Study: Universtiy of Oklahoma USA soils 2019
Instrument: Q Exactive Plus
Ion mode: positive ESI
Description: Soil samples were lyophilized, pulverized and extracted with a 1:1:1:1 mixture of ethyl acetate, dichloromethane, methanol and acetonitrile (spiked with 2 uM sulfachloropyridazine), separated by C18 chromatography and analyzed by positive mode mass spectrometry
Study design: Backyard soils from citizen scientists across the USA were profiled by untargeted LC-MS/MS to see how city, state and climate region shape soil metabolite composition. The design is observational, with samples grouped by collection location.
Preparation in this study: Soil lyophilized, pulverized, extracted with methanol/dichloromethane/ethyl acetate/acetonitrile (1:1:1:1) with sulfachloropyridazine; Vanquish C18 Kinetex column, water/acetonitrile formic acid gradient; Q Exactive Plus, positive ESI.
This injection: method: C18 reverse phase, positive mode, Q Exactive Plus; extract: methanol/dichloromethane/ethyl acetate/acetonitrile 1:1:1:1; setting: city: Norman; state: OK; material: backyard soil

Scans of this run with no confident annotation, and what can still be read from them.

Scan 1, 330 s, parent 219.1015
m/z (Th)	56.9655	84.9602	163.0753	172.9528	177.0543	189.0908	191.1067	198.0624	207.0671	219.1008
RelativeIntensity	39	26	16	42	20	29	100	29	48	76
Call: Composition C13H15O3+; not identified further.

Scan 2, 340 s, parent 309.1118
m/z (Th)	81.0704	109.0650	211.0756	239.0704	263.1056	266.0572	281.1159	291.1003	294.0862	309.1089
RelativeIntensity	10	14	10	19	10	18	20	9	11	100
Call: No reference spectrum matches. Formula: undetermined. Neutral losses: CH2O2 to 263.1056. By mass alone: 109.0650 C7H9O+, 81.0704 C6H9+.

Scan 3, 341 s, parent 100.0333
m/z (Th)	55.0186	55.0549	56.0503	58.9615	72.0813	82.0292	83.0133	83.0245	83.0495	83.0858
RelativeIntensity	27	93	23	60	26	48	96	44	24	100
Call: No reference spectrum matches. Formula: undetermined.

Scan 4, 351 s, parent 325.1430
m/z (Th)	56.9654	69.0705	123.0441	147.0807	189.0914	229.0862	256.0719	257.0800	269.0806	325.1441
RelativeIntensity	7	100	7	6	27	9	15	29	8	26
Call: Best ion formula, uncertain: C20H21O4+.
Ranked candidates for C20H20O4 [M+H]+: Homoedudiol, CC(C)=CCc1cc2c(cc1O)OC1c3ccc(O)cc3OCC21, p=0.12 | other, p=0.88
Peak assignments: 69.0705 C5H9+ | 123.0441 C7H7O2+ | 147.0807 C10H11O+ | 189.0914 C12H13O2+ | 229.0862 C14H13O3+ | 269.0806 C16H13O4+ | 325.1441 C20H21O4+ (precursor)

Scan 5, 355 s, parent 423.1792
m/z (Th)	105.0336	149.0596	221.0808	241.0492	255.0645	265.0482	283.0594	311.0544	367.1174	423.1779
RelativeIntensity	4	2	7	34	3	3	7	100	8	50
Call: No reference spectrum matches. Formula candidates: C17H31N2O8S+ (score 0.12, explains 82%).

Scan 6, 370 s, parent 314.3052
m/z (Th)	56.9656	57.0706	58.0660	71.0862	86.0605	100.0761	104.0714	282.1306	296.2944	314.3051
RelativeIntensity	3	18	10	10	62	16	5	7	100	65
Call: C19H40NO2+; most likely C19H39NO2 as [M+H]+. No structure assigned.
Peak assignments: 57.0706 C4H9+ | 58.0660 C3H8N+ | 71.0862 C5H11+ | 86.0605 C4H8NO+ | 100.0761 C5H10NO+ | 104.0714 C4H10NO2+ | 296.2944 C19H38NO+ | 314.3051 C19H40NO2+ (precursor)

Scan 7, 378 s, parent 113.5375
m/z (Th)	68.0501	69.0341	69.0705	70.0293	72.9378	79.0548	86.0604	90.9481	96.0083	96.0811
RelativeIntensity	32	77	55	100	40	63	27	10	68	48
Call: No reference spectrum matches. Formula: undetermined.

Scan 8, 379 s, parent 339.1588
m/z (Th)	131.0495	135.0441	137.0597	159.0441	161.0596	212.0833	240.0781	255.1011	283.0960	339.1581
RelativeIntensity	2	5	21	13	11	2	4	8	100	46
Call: C21H23O4+; most likely C21H22O4 as [M+H]+. No structure assigned.

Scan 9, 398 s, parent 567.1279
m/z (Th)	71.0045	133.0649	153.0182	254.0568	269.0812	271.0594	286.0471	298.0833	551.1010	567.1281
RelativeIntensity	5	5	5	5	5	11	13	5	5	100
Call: Best ion formula, uncertain: C32H23O10+.
Peak assignments: 133.0649 C9H9O+ | 153.0182 C7H5O4+ | 269.0812 C16H13O4+ | 286.0471 C15H10O6+• | 298.0833 C17H14O5+• | 567.1281 C32H23O10+ (precursor)

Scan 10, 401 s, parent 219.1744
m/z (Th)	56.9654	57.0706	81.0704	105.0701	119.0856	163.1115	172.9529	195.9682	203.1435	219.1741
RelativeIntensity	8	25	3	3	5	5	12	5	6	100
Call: C15H23O+; most likely C15H22O as [M+H]+. No structure assigned.
Ranked candidates: 3,5-Di-tert-butylbenzaldehyde, CC(C)(C)c1cc(C=O)cc(C(C)(C)C)c1 as [M+H]+, p=0.34 | 3,5-Di-tert-butyl-4-hydroxybenzyl alcohol, CC(C)(C)c1cc(CO)cc(C(C)(C)C)c1O as [M+H-H2O]+, p=0.04 | other, p=0.62
Peak assignments: 57.0706 C4H9+ | 81.0704 C6H9+ | 105.0701 C8H9+ | 119.0856 C9H11+ | 163.1115 C11H15O+ | 203.1435 C14H19O+ | 219.1741 C15H23O+ (precursor)

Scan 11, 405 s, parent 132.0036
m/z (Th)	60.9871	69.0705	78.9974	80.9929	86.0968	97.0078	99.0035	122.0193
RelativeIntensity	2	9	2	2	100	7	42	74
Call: Likely magnesium adduct ion: MgC4H5O2Na+.

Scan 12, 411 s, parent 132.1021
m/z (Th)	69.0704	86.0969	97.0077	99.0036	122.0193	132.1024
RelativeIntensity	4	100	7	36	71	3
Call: C6H14NO2+; most likely C6H13NO2 as [M+H]+. No structure assigned. Some main peaks are unassigned, so the spectrum may be mixed.

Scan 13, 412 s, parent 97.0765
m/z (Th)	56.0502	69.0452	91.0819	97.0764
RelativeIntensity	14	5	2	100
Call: Best ion formula, uncertain: C5H9N2+.
Peak assignments: 56.0502 C3H6N+ | 69.0452 C3H5N2+ | 97.0764 C5H9N2+ (precursor)

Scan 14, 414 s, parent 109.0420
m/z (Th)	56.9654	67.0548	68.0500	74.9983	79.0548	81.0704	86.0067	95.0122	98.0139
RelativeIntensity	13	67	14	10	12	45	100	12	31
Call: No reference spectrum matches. Formula: undetermined.

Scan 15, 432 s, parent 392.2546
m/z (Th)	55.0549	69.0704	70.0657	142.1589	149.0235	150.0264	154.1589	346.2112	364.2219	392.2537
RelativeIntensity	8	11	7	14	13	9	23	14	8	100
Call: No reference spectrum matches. Formula: undetermined. By mass alone: 154.1589 C10H20N+, 142.1589 C9H20N+, 70.0657 C4H8N+, 69.0704 C5H9+. Commonly read as 70.0657 (proline immonium), though other structures fit.

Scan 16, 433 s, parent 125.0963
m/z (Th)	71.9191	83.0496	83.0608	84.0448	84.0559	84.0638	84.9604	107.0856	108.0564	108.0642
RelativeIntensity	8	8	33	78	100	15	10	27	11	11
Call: Best ion formula, uncertain: C8H13O+. May be an in-source fragment.

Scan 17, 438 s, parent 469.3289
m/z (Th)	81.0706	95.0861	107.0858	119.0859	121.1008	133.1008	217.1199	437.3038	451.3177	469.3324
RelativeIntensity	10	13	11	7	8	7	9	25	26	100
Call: Best ion formula, uncertain: C28H46NaO4+.
Peak assignments: 81.0706 C6H9+ | 95.0861 C7H11+ | 107.0858 C8H11+ | 119.0859 C9H11+ | 121.1008 C9H13+ | 133.1008 C10H13+ | 217.1199 C12H18NaO2+ | 437.3038 C27H42NaO3+ | 469.3324 C28H46NaO4+ (precursor)

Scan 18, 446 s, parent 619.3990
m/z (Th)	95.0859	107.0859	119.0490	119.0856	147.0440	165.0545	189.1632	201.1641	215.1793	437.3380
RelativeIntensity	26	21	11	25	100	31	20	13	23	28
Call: [M+H]+ of C39H54O6; a weak lead is 3-O-cis-Coumaroylmaslinic acid, CC1(C)CCC2(C(=O)O)CCC3(C)C(=CCC4C5(C)CC(O)C(OC(=O)C=Cc6ccc(O)cc6)C(C)(C)C5CCC43C)C2C1 or something close to it. Class: Prenol lipids.
Ranked candidates for C39H54O6 [M+H]+: 3-O-cis-Coumaroylmaslinic acid, CC1(C)CCC2(C(=O)O)CCC3(C)C(=CCC4C5(C)CC(O)C(OC(=O)C=Cc6ccc(O)cc6)C(C)(C)C5CCC43C)C2C1, p=0.12 | CC1CCC2(C(=O)O)CCC3(C)C(=CCC4C5(C)CC(O)C(OC(=O)C=Cc6ccc(O)cc6)C(C)(C)C5CCC43C)C2C1C, p=0.07 | coumaroylhederagenin, CC1(C)CCC2(C(=O)O)CCC3(C)C(=CCC4C5(C)CCC(O)C(C)(COC(=O)C=Cc6ccc(O)cc6)C5CCC43C)C2C1, p=0.03 | other, p=0.78
Peak assignments: 95.0859 C7H11+ | 107.0859 C8H11+ | 119.0490 C8H7O+ | 119.0856 C9H11+ | 147.0440 C9H7O2+ | 165.0545 C9H9O3+ | 189.1632 C14H21+ | 201.1641 C15H21+ | 215.1793 C16H23+

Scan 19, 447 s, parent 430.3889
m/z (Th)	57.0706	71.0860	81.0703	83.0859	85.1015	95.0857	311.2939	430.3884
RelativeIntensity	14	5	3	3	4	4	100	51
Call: Composition C25H52NO4+; not identified further.

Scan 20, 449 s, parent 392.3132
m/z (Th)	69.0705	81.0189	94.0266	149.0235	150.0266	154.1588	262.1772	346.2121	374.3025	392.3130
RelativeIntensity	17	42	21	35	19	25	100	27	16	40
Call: Best ion formula, uncertain: C22H43NNaO3+. This ion alone may not settle the call.

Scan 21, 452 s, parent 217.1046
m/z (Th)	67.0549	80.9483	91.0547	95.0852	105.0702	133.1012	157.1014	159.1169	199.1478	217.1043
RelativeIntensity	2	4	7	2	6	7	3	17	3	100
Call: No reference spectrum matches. Formula candidates: C14H17S+ (score 0.89, explains 64%). Under C14H17S+: fragments: 159.1169 C12H15+, 157.1014 C12H13+, 133.1012 C10H13+, 105.0702 C8H9+, 95.0852 C7H11+, 91.0547 C7H7+, 67.0549 C5H7+.

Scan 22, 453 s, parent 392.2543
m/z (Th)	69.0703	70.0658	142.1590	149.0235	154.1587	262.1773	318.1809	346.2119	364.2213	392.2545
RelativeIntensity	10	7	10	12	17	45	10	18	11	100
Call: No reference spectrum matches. Formula: undetermined. Neutral losses: C2H6O to 346.2119. By mass alone: 142.1590 C9H20N+, 70.0658 C4H8N+, 69.0703 C5H9+. Commonly read as 70.0658 (proline immonium), though other structures fit.

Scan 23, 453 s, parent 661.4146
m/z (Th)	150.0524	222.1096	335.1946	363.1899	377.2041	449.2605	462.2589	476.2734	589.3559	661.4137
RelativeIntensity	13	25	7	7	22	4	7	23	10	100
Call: C33H58N4NaO8+; most likely C33H58N4O8 as [M+Na]+. No structure assigned. Class: Peptidomimetics.
Ranked candidates for C33H58N4O8 [M+Na]+: Sporidesmolide-I, CC(C)CC1N=C(O)C(C(C)C)N=C(O)C(C(C)C)OC(=O)C(CC(C)C)N(C)C(=O)C(C(C)C)N=C(O)C(C(C)C)OC1=O, p=0.16 | CC(C)CC1NC(=O)C(C(C)C)NC(=O)CC(C)COC(=O)C(CC(C)C)N(C)C(=O)C(C(C)C)NC(=O)C(C(C)C)OC1=O, p=0.14 | other, p=0.70
Peak assignments: 150.0524 C6H9NNaO2+ | 335.1946 C16H28N2NaO4+ | 363.1899 C17H28N2NaO5+ | 377.2041 C15H29N4O7+ | 462.2589 C22H37N3NaO6+ | 476.2734 C23H39N3NaO6+ | 661.4137 C33H58N4NaO8+ (precursor)

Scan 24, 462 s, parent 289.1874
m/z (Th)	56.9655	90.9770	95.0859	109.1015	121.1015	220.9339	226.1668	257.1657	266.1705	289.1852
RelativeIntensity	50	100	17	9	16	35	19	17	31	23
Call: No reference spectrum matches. Formula: undetermined. By mass alone: 121.1015 C9H13+, 109.1015 C8H13+, 95.0859 C7H11+.

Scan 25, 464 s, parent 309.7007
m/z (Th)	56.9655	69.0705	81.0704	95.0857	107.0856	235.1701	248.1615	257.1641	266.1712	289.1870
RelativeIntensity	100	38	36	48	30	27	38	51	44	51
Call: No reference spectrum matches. Formula: undetermined. By mass alone: 107.0856 C8H11+, 95.0857 C7H11+, 81.0704 C6H9+, 69.0705 C5H9+.

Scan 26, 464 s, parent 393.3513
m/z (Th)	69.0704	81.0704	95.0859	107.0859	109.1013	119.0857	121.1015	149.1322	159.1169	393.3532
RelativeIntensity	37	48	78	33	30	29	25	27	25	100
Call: Best ion formula, uncertain: C29H45+.
Peak assignments: 69.0704 C5H9+ | 81.0704 C6H9+ | 95.0859 C7H11+ | 107.0859 C8H11+ | 109.1013 C8H13+ | 119.0857 C9H11+ | 121.1015 C9H13+ | 149.1322 C11H17+ | 159.1169 C12H15+ | 393.3532 C29H45+ (precursor)

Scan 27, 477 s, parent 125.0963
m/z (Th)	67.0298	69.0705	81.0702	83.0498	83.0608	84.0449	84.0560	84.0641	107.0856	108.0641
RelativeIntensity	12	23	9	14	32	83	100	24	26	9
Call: Best ion formula, uncertain: C8H13O+. May be an in-source fragment.

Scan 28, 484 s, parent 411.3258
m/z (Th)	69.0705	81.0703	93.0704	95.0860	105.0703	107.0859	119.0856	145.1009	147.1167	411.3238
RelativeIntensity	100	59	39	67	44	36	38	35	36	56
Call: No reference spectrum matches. Formula candidates: C28H43O2+ (score 0.86, explains 77%). Under C28H43O2+: fragment formulas: 147.1167 C11H15+, 145.1009 C11H13+, 119.0856 C9H11+, 107.0859 C8H11+, 105.0703 C8H9+, 95.0860 C7H11+, 93.0704 C7H9+, 81.0703 C6H9+, 69.0705 C5H9+.

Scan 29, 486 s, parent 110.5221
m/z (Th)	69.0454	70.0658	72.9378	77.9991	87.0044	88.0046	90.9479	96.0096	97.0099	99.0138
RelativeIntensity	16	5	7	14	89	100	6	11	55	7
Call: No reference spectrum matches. Formula: undetermined.

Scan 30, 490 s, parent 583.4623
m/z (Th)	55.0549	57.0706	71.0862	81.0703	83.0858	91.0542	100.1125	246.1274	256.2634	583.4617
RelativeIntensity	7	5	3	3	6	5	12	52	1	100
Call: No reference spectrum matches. Formula: undetermined. By mass alone: 100.1125 C6H14N+, 91.0542 C7H7+, 83.0858 C6H11+, 81.0703 C6H9+, 71.0862 C5H11+, 55.0549 C4H7+.

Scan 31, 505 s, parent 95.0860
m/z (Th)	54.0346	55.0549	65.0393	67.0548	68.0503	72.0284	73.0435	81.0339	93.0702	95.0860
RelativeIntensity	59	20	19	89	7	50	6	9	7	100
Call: Best ion formula, uncertain: C7H11+.
Peak assignments: 55.0549 C4H7+ | 65.0393 C5H5+ | 67.0548 C5H7+ | 95.0860 C7H11+ (precursor)

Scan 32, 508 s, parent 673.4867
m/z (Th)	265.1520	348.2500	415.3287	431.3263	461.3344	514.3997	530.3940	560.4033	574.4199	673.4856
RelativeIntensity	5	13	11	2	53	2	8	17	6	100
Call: Best ion formula, uncertain: C36H66N4NaO6+.
Peak assignments: 348.2500 C16H34N3O5+ | 415.3287 C21H43N4O4+ | 431.3263 C24H44N2NaO3+ | 461.3344 C22H45N4O6+ | 530.3940 C29H53N3NaO4+ | 560.4033 C30H55N3NaO5+ | 574.4199 C31H57N3NaO5+ | 673.4856 C36H66N4NaO6+ (precursor)

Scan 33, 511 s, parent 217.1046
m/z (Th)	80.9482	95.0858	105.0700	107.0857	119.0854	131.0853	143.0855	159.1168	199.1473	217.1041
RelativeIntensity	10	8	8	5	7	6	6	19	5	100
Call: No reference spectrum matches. Formula: undetermined. By mass alone: 159.1168 C12H15+, 143.0855 C11H11+, 131.0853 C10H11+, 119.0854 C9H11+, 107.0857 C8H11+, 105.0700 C8H9+.

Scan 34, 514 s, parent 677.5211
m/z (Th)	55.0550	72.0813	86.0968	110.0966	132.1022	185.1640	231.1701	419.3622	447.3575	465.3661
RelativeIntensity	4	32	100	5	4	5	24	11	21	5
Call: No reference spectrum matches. Formula: undetermined. By mass alone: 86.0968 C5H12N+, 72.0813 C4H10N+. Commonly read as 86.0968 (leucine or isoleucine immonium), though other structures fit.
